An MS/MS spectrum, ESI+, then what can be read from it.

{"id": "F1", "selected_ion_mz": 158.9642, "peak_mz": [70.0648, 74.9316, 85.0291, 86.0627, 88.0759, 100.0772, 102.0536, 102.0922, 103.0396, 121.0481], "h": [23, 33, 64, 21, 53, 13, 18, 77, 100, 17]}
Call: No confident match or formula. RT 0.2 min.

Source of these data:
Sample origin: Homo sapiens
Mass spectrometer: maXis
Preparation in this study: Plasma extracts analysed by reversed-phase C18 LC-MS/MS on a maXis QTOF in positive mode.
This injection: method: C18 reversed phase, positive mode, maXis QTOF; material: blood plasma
Title: ONR - Human-Plasma - QTOF
